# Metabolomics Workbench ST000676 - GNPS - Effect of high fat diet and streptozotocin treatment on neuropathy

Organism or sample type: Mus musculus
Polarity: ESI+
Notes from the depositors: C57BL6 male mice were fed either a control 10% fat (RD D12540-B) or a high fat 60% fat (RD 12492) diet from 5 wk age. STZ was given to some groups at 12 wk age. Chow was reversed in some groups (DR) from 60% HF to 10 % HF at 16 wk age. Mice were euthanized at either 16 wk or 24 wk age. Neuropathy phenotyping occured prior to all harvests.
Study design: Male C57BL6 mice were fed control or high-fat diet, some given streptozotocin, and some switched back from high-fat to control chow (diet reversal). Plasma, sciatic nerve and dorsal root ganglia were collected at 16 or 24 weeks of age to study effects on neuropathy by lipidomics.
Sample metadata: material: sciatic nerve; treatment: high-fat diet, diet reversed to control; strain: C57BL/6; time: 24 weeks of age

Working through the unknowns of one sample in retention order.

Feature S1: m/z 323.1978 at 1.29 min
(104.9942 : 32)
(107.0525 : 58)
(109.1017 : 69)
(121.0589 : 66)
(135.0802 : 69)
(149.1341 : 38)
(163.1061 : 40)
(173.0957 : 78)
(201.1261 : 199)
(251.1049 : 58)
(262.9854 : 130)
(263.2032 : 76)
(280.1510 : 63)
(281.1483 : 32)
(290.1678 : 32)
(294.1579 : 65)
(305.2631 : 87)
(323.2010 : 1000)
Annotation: Small ions: 109.1017 C8H13+.

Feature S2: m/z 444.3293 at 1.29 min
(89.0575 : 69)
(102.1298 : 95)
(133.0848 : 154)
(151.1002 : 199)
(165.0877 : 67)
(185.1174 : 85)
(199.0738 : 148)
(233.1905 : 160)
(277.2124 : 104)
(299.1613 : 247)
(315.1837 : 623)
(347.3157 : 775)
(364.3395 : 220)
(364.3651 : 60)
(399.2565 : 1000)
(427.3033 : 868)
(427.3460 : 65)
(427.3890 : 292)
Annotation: Mass differences fit NH3 to 427.3033.

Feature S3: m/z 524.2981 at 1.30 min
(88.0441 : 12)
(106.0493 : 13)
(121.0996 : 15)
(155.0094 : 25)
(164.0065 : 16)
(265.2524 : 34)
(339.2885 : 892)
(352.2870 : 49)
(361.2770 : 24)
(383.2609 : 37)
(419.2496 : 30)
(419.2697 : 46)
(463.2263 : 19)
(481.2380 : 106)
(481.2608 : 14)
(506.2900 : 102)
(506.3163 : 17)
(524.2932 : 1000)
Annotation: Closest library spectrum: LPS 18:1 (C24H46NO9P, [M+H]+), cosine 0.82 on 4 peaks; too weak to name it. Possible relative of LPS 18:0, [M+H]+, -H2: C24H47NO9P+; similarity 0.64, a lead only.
